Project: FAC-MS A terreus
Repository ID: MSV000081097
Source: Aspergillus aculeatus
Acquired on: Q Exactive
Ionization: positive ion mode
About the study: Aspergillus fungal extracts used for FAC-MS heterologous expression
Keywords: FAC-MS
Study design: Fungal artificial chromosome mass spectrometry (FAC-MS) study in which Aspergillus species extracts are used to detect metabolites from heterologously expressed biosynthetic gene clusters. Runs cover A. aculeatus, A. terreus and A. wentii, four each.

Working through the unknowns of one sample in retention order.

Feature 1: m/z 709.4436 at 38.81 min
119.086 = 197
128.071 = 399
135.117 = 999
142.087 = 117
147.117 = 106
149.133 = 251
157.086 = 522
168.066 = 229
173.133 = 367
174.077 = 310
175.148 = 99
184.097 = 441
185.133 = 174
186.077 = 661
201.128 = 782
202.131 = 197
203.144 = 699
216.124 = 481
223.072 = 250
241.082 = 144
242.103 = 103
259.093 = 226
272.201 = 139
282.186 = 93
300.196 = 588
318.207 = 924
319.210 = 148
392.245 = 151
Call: Low-mass fragments fit 149.133 C11H17+, 147.117 C11H15+, 128.071 C6H10NO2+, 119.086 C9H11+. Formula: undetermined. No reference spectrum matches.

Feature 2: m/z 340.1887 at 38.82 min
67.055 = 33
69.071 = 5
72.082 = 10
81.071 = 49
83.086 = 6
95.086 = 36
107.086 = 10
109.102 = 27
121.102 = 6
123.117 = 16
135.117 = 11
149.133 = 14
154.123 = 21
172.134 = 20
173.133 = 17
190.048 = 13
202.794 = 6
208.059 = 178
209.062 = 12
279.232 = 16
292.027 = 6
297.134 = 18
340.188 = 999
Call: Low-mass fragments fit 172.134 C9H18NO2+, 149.133 C11H17+, 123.117 C9H15+, 109.102 C8H13+, 107.086 C8H11+, 95.086 C7H11+, 81.071 C6H9+, 72.082 C4H10N+, 67.055 C5H7+. Formula: undetermined. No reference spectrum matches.

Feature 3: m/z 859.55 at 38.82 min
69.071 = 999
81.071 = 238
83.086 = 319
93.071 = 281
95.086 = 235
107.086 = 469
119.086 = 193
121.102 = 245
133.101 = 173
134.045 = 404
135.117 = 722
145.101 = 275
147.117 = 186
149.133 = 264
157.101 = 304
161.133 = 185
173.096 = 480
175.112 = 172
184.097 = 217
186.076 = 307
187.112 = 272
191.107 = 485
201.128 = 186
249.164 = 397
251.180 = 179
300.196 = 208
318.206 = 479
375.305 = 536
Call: Low-mass fragments fit 161.133 C12H17+, 157.101 C12H13+, 149.133 C11H17+, 147.117 C11H15+, 145.101 C11H13+, 133.101 C10H13+, 121.102 C9H13+, 119.086 C9H11+, 107.086 C8H11+, 95.086 C7H11+, 93.071 C7H9+, 83.086 C6H11+, 81.071 C6H9+, 69.071 C5H9+. Formula: undetermined. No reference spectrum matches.

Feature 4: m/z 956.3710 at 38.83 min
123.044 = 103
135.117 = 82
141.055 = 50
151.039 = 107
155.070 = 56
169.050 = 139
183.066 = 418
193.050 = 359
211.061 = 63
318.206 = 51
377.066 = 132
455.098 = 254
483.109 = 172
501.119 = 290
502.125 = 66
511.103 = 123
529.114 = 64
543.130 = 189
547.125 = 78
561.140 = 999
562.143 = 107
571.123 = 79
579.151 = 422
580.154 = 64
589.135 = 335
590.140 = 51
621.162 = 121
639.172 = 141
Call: Low-mass fragments fit 123.044 C7H7O2+. Formula: undetermined. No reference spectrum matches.

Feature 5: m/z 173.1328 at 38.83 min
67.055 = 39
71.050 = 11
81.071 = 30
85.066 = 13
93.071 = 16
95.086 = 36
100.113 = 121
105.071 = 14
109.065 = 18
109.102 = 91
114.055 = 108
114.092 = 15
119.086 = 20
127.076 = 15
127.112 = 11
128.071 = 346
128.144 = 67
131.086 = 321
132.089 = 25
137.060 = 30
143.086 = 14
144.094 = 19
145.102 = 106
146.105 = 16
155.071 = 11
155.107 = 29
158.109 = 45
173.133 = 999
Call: Low-mass fragments fit 145.102 C11H13+, 131.086 C10H11+, 119.086 C9H11+, 95.086 C7H11+, 81.071 C6H9+, 67.055 C5H7+. Formula: undetermined. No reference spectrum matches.

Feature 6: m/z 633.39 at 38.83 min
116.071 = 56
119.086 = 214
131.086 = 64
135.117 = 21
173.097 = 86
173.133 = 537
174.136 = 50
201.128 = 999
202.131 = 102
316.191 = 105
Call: Low-mass fragments fit 131.086 C10H11+, 119.086 C9H11+, 116.071 C5H10NO2+. Formula: undetermined. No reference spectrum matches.

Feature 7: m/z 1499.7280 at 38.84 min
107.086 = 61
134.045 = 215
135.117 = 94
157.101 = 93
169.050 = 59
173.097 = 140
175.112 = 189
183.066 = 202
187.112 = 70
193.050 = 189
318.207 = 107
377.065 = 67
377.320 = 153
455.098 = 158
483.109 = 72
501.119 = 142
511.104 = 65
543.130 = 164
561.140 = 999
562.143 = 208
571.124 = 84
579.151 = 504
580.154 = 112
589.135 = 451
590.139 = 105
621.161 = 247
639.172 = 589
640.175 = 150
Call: Low-mass fragments fit 157.101 C12H13+, 107.086 C8H11+. Formula: undetermined. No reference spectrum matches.

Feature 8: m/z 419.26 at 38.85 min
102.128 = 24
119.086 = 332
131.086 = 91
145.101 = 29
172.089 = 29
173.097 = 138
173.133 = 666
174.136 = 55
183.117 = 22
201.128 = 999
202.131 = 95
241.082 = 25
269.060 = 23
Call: Low-mass fragments fit 131.086 C10H11+, 119.086 C9H11+. Formula: undetermined. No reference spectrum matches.

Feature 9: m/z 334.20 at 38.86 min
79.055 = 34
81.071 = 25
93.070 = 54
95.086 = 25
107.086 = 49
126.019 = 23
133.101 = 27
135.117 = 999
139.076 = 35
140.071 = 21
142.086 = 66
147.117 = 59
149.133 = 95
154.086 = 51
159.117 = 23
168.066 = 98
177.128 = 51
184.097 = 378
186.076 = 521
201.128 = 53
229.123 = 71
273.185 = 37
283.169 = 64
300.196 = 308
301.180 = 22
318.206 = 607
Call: Low-mass fragments fit 149.133 C11H17+, 147.117 C11H15+, 93.070 C7H9+. Formula: undetermined. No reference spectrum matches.

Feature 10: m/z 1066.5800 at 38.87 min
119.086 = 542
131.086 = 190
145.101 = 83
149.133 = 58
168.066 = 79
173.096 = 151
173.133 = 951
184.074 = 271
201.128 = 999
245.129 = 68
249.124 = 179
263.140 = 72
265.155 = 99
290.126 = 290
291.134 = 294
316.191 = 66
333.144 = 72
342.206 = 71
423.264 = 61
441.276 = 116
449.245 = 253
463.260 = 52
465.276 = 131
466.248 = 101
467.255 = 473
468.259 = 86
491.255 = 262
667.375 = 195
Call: Low-mass fragments fit 149.133 C11H17+, 145.101 C11H13+, 131.086 C10H11+, 119.086 C9H11+. Formula: undetermined. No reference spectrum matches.

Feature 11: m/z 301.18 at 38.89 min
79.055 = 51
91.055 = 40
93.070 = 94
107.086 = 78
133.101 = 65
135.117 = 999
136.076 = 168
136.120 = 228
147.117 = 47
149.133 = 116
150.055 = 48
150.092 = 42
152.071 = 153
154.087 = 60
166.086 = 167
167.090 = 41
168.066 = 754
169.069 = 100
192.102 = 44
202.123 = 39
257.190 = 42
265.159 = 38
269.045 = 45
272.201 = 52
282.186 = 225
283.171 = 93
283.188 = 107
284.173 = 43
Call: Low-mass fragments fit 149.133 C11H17+, 133.101 C10H13+, 107.086 C8H11+, 93.070 C7H9+, 79.055 C6H7+. Formula: undetermined. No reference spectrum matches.

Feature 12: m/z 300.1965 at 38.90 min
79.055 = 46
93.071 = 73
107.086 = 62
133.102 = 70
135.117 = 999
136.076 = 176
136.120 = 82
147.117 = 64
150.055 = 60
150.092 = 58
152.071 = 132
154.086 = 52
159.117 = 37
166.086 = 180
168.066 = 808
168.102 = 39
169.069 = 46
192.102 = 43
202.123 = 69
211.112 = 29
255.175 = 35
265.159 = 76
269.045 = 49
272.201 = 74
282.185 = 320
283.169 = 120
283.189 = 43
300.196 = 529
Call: Low-mass fragments fit 147.117 C11H15+, 133.102 C10H13+, 107.086 C8H11+, 93.071 C7H9+. Formula: undetermined. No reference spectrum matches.

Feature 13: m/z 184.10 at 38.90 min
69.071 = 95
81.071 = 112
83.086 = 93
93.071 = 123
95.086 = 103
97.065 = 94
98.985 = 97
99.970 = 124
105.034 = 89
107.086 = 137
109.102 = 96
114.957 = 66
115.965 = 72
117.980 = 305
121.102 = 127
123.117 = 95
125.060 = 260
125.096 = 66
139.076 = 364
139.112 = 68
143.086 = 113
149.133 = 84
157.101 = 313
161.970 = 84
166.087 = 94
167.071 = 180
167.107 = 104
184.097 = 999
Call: Low-mass fragments fit 149.133 C11H17+, 143.086 C11H11+, 123.117 C9H15+, 121.102 C9H13+, 109.102 C8H13+, 107.086 C8H11+. Formula: undetermined. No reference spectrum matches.

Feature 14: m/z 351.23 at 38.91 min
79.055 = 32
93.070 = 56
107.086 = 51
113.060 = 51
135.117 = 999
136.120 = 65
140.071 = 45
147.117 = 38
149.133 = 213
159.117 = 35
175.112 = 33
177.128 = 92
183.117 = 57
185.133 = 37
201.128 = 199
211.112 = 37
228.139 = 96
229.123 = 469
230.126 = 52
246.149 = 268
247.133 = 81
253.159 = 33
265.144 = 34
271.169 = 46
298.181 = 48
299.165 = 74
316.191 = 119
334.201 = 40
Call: Low-mass fragments fit 149.133 C11H17+, 113.060 C6H9O2+, 107.086 C8H11+, 93.070 C7H9+. Formula: undetermined. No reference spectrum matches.

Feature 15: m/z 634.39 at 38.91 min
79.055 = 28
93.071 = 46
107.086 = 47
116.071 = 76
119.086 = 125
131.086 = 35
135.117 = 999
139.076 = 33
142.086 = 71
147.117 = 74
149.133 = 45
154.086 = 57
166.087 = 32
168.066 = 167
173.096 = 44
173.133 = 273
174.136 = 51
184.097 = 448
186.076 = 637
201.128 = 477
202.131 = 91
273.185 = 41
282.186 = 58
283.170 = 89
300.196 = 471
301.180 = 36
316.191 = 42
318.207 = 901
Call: Low-mass fragments fit 147.117 C11H15+, 119.086 C9H11+, 116.071 C5H10NO2+. Formula: undetermined. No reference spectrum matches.

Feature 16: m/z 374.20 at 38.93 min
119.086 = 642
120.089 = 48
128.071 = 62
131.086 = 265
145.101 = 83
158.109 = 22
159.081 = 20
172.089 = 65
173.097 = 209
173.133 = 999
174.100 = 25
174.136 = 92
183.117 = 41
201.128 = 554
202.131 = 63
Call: Low-mass fragments fit 145.101 C11H13+, 131.086 C10H11+, 128.071 C6H10NO2+, 119.086 C9H11+. Formula: undetermined. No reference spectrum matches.

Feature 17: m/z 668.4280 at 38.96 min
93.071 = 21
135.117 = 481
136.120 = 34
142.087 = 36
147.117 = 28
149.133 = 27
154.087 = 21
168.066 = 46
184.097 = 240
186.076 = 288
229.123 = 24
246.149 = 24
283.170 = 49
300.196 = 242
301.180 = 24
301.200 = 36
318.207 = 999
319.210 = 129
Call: Formula: undetermined. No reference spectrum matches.

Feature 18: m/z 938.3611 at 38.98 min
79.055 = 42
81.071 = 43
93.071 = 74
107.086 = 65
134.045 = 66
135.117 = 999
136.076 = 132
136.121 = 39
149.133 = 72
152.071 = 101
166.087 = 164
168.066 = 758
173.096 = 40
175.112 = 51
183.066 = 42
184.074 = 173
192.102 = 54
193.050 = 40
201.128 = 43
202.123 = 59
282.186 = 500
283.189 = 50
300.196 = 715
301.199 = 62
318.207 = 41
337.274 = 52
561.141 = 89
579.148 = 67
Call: Low-mass fragments fit 149.133 C11H17+, 107.086 C8H11+, 93.071 C7H9+. Formula: undetermined. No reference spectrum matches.

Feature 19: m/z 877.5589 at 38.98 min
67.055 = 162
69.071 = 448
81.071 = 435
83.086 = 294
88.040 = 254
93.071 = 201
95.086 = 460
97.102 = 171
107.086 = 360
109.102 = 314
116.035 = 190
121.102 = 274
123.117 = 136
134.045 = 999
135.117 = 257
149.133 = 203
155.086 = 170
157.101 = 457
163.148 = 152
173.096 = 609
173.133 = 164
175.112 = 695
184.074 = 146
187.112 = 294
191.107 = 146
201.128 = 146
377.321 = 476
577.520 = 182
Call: Low-mass fragments fit 163.148 C12H19+, 157.101 C12H13+, 155.086 C12H11+, 149.133 C11H17+, 123.117 C9H15+, 121.102 C9H13+, 116.035 C4H6NO3+, 109.102 C8H13+, 107.086 C8H11+, 97.102 C7H13+, 95.086 C7H11+, 93.071 C7H9+, 88.040 C3H6NO2+, 83.086 C6H11+, 81.071 C6H9+, 69.071 C5H9+, 67.055 C5H7+. Formula: undetermined. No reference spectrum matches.
